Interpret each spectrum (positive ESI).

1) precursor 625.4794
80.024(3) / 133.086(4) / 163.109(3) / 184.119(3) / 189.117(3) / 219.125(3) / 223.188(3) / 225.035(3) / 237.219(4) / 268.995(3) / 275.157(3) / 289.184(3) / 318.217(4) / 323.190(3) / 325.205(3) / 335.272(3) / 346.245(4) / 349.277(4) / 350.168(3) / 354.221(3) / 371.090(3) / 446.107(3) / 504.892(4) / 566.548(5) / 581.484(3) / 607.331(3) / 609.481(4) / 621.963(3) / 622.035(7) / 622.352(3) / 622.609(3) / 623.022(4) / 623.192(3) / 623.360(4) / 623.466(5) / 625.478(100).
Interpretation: Best ion formula, uncertain: C40H65O5+. This scan alone may not settle the call. It comes off at 12.7 min.

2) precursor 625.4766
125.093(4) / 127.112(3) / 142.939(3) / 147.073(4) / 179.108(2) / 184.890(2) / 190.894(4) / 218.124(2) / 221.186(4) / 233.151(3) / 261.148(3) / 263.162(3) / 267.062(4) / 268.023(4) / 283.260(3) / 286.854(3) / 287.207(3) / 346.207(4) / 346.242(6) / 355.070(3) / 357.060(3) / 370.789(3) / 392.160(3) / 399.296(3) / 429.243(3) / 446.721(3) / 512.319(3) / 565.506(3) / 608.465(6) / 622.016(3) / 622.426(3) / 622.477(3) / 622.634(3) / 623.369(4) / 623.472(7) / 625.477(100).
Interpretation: Best ion formula, uncertain: C40H65O5+. This scan alone may not settle the call. It comes off at 12.7 min.

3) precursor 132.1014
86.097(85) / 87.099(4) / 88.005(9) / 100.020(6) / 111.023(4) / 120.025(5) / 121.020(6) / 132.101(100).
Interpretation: Ion C6H14NO2+, likely [M+H]+ of C6H13NO2; structure open. Likely class: Carboxylic acids and derivatives. This scan alone may not settle the call. Estimated probability 0.93. It comes off at 12.7 min.
Ranked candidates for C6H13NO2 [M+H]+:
- Leucine, CC(C)CC(N)C(=O)O: 47%
- Isoleucine, CCC(C)C(N)C(=O)O: 6%
- not listed: 47%
Assigned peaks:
- 132.101 = C6H14NO2+ (precursor)
- 86.097 = C5H12N+

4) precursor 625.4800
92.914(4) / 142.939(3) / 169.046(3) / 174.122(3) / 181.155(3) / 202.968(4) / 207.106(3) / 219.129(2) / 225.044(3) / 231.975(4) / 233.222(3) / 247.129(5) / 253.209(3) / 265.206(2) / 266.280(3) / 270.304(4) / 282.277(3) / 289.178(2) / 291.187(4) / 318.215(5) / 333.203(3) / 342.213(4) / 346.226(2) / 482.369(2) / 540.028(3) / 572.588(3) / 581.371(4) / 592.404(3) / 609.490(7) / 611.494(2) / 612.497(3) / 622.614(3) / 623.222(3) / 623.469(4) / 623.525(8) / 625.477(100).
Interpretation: Best ion formula, uncertain: C40H65O5+. This scan alone may not settle the call. It comes off at 12.7 min.

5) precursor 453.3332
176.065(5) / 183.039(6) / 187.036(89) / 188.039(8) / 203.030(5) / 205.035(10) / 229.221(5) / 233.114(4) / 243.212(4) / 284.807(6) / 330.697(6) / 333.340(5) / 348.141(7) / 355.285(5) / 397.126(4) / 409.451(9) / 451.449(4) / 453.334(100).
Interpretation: Best ion formula, uncertain: C30H45O3+. This scan alone may not settle the call. It comes off at 12.7 min.

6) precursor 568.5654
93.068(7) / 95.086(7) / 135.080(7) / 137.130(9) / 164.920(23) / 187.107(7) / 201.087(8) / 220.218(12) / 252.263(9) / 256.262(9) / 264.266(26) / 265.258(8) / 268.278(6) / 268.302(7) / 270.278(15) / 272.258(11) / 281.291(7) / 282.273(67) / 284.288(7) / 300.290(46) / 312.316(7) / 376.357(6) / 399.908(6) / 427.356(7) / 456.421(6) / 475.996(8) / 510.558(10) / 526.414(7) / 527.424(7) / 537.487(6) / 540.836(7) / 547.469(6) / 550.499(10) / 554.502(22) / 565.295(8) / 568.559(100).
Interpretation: Best ion formula, uncertain: C36H74NO3+. This scan alone may not settle the call. It comes off at 12.8 min.

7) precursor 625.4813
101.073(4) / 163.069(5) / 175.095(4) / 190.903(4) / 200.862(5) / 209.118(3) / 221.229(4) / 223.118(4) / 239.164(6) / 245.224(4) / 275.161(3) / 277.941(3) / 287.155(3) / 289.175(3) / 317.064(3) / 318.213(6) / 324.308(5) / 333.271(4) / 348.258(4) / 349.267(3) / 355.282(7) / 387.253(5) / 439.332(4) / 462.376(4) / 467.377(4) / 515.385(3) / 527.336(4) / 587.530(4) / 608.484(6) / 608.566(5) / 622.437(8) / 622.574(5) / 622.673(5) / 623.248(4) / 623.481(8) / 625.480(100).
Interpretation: Best ion formula, uncertain: C40H65O5+. This scan alone may not settle the call. It comes off at 12.8 min.

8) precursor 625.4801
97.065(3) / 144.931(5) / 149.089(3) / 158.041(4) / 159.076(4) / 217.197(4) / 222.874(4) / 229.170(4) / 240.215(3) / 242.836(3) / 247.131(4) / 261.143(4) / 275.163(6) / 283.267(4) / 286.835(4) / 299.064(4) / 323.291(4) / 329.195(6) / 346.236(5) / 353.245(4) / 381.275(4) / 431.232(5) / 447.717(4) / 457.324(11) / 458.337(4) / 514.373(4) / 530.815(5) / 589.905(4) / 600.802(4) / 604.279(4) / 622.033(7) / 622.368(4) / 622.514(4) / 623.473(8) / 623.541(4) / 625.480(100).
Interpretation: Best ion formula, uncertain: C38H66NaO5+. Another ion of the same compound would help confirm this. It comes off at 12.8 min.

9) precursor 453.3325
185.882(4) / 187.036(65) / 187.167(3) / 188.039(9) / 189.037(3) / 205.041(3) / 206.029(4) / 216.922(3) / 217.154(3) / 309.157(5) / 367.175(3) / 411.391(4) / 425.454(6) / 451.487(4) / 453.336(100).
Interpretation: Best ion formula, uncertain: C30H45O3+. This scan alone may not settle the call. It comes off at 12.8 min.

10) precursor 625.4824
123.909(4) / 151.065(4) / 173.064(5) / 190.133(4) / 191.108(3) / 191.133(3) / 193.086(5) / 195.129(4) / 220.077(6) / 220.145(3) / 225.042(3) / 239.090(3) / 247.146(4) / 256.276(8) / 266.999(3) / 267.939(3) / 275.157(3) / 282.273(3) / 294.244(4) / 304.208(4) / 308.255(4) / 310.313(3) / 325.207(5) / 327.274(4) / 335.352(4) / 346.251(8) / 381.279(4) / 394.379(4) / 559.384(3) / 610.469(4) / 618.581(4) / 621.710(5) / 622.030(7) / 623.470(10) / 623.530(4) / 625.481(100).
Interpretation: Best ion formula, uncertain: C40H65O5+. This scan alone may not settle the call. It comes off at 12.6 min.

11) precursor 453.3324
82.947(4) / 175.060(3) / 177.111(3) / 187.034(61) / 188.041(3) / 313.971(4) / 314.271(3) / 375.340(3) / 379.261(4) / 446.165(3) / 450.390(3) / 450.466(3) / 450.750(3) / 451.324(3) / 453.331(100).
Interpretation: Best ion formula, uncertain: C30H45O3+. This scan alone may not settle the call. It comes off at 12.8 min.

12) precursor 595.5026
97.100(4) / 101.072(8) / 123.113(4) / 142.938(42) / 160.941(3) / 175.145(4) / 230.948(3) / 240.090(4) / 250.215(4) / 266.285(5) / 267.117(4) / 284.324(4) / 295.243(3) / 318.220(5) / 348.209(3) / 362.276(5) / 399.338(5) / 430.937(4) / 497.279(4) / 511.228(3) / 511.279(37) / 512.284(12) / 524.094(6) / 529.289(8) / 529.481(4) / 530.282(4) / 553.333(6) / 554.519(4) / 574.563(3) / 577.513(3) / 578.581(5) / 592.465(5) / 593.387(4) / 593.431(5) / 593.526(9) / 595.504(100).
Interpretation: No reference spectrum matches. No confident formula. By mass alone: 101.072 C4H9N2O+, 97.100 C7H13+. It comes off at 12.6 min.

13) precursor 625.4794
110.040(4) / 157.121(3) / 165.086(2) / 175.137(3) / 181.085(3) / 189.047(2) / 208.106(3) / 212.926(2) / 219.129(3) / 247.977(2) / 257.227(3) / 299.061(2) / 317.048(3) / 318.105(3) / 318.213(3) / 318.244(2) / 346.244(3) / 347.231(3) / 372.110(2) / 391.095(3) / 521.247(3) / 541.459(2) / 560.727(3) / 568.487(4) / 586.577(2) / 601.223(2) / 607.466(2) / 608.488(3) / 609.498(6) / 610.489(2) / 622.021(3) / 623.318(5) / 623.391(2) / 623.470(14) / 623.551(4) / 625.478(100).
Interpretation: Best ion formula, uncertain: C40H65O5+. This scan alone may not settle the call. It comes off at 12.7 min.

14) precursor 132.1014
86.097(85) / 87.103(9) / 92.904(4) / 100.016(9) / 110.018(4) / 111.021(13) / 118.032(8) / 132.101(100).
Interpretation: Tentatively Leucine, CC(C)CC(N)C(=O)O or a related isomer (C6H13NO2, [M+H]+). Likely class: Carboxylic acids and derivatives. This scan alone may not settle the call. Estimated probability 0.53. It comes off at 12.7 min.
Ranked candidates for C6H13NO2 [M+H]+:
- Leucine, CC(C)CC(N)C(=O)O: 53%
- Isoleucine, CCC(C)C(N)C(=O)O: 8%
- not listed: 39%
Assigned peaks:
- 132.101 = C6H14NO2+ (precursor)
- 86.097 = C5H12N+

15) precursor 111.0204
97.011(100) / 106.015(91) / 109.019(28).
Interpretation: Best ion formula, uncertain: C2H8O3P+. This scan alone may not settle the call. Some main peaks are unassigned, so the spectrum may be mixed. It comes off at 12.7 min.

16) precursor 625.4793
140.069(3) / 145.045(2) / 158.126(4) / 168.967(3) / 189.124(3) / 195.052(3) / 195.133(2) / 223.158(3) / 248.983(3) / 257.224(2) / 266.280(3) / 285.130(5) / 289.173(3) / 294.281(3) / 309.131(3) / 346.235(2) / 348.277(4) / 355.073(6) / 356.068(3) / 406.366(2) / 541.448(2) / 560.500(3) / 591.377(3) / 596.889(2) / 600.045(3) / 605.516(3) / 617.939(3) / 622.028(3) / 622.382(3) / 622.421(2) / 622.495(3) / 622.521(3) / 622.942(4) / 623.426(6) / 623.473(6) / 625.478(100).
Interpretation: Best ion formula, uncertain: C38H66NaO5+. Another ion of the same compound would help confirm this. It comes off at 12.8 min.

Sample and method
Sample origin: Mus musculus
Mass spectrometer: maXis
Study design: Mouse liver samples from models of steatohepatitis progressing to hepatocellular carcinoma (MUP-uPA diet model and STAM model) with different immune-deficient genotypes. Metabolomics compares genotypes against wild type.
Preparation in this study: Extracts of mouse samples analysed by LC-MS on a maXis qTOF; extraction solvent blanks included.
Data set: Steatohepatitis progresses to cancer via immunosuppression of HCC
